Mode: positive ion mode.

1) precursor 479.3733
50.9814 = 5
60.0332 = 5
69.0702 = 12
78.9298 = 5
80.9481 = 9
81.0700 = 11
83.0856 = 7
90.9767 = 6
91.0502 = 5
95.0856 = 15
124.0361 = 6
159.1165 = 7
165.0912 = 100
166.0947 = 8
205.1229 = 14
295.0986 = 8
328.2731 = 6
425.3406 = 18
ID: C29H51O5+; most likely C29H50O5 as [M+H]+. No structure assigned. Class: Prenol lipids. Estimated probability 0.78. It comes off at 5.4 min.
Assigned peaks: m/z 69.0702 C5H9+; m/z 81.0700 C6H9+; m/z 83.0856 C6H11+; m/z 95.0856 C7H11+; m/z 159.1165 C12H15+; m/z 165.0912 C10H13O2+; m/z 205.1229 C13H17O2+
Chance of each structure for C29H50O5 [M+H]+: Cc1c(C)c2c(c(C)c1O)CCC(C)(CCCC(C)CCCC(C)(O)CCC(O)C(C)(C)O)O2, p=0.30; CCC(O)C(O)CCC(C)(O)CCCC(C)CCCC1(C)CCc2c(C)c(O)c(C)c(C)c2O1, p=0.07; Cc1c(C)c2c(c(C)c1O)CCC(C)(CCCC(CO)CCCC(CO)CCCC(C)CO)O2, p=0.06; Cc1c(C)c(O)c(CCC(C)(O)CCCC(C)CCCC(C)CCCC(C)C(=O)O)c(C)c1O (in silico), p=0.03; none of these, p=0.54

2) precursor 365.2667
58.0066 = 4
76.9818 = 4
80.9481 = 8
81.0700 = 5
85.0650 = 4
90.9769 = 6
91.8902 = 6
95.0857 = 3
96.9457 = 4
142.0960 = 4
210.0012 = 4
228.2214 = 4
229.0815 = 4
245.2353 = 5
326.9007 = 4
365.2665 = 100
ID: Composition C20H38NaO4+; not identified further. Another ion of the same compound would help confirm this. It comes off at 5.4 min.

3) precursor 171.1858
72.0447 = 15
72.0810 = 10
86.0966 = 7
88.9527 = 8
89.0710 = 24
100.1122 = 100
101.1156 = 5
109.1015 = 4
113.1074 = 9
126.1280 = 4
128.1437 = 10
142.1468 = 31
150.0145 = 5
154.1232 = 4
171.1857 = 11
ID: C10H23N2+; most likely C10H22N2 as [M+H]+. No structure assigned. Estimated probability 0.87. It comes off at 5.5 min.
Assigned peaks: m/z 72.0810 C4H10N+ (loss of C6H13N); m/z 86.0966 C5H12N+ (loss of C5H11N); m/z 100.1122 C6H14N+ (loss of C4H9N); m/z 113.1074 C6H13N2+ (loss of C4H10); m/z 126.1280 C8H16N+ (loss of C2H7N); m/z 128.1437 C8H18N+ (loss of C2H5N); m/z 171.1857 precursor
Chance of each structure for C10H22N2 [M+H]+: N,N,N',N'-tetraethylethene-1,2-diamine, CCN(C=CN(CC)CC)CC, p=0.17; none of these, p=0.83

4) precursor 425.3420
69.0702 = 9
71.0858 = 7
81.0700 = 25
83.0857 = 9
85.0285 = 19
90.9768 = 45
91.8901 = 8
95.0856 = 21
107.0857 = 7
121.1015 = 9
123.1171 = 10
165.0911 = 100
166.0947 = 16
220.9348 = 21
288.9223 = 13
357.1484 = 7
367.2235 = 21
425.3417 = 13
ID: [M+H]+ of C29H44O2; a weak lead is alpha-Tocotrienol, CC(C)=CCCC(C)=CCCC(C)=CCCC1(C)CCc2c(C)c(O)c(C)c(C)c2O1 or something close to it. Estimated probability 0.51. It comes off at 5.5 min.
Assigned peaks: m/z 69.0702 C5H9+; m/z 71.0858 C5H11+; m/z 81.0700 C6H9+; m/z 83.0857 C6H11+; m/z 85.0285 C4H5O2+; m/z 95.0856 C7H11+; m/z 107.0857 C8H11+; m/z 121.1015 C9H13+; m/z 123.1171 C9H15+; m/z 165.0911 C10H13O2+; m/z 425.3417 precursor
Chance of each structure for C29H44O2 [M+H]+: alpha-Tocotrienol, CC(C)=CCCC(C)=CCCC(C)=CCCC1(C)CCc2c(C)c(O)c(C)c(C)c2O1, p=0.43; C=C(CCC=C(C)CCC=C(C)CCC=C(C)C)CCc1c(C)c(O)c(C)c(C)c1O, p=0.09; C=CC(=C(C)CCC=C(C)CCCC(C)C)C1(C)CCc2c(C)c(O)c(C)c(C)c2O1, p=0.03; none of these, p=0.45

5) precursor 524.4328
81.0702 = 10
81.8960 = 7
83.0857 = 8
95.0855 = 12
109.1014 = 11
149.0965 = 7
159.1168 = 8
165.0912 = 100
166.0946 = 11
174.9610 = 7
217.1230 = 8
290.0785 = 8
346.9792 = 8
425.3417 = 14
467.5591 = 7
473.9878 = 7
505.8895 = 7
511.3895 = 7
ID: C31H58NO5+; most likely C31H54O5 as [M+NH4]+. No structure assigned. A better scan would help confirm this. Estimated probability 0.70. It comes off at 5.5 min.
Assigned peaks: m/z 81.0702 C6H9+; m/z 83.0857 C6H11+; m/z 95.0855 C7H11+; m/z 109.1014 C8H13+; m/z 149.0965 C10H13O+; m/z 159.1168 C12H15+; m/z 165.0912 C10H13O2+; m/z 217.1230 C14H17O2+; m/z 425.3417 C29H45O2+ (loss of C2H13NO3)

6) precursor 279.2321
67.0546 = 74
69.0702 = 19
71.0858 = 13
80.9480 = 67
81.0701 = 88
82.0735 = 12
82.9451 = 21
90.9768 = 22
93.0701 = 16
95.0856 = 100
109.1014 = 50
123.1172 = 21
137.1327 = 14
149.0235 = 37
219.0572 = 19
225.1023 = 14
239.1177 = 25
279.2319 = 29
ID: Tentatively the lipid FA 18:2;O (C18H32O3, [M+H-H2O]+). Estimated probability 0.53. It comes off at 5.5 min.
Assigned peaks: m/z 67.0546 C5H7+; m/z 69.0702 C5H9+; m/z 71.0858 C5H11+; m/z 81.0701 C6H9+; m/z 93.0701 C7H9+; m/z 95.0856 C7H11+; m/z 109.1014 C8H13+; m/z 123.1172 C9H15+; m/z 137.1327 C10H17+; m/z 279.2319 precursor

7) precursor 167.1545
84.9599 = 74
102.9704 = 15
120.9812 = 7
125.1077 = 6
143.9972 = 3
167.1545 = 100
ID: Tentative composition C10H19N2+. The call may need more than this one scan. It comes off at 5.5 min.

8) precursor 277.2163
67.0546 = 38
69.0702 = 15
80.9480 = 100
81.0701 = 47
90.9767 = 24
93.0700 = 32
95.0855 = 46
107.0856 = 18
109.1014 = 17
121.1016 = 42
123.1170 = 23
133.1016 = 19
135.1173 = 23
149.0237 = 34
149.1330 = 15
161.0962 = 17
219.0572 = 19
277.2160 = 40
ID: Composition C18H29O2+; not identified further. Estimated probability 1.00. It comes off at 5.5 min.
Assigned peaks: m/z 67.0546 C5H7+; m/z 69.0702 C5H9+; m/z 81.0701 C6H9+; m/z 93.0700 C7H9+; m/z 95.0855 C7H11+; m/z 107.0856 C8H11+; m/z 109.1014 C8H13+; m/z 121.1016 C9H13+; m/z 123.1170 C9H15+; m/z 133.1016 C10H13+; m/z 135.1173 C10H15+; m/z 149.1330 C11H17+; m/z 161.0962 C11H13O+; m/z 277.2160 precursor

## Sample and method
Species: Homo sapiens
MS platform: Q Exactive
Preparation in this study: Fecal samples analysed by untargeted LC-MS on a Q Exactive.
Run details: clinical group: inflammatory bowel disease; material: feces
Project: IBD Stool Samples Metabolomics
Keywords: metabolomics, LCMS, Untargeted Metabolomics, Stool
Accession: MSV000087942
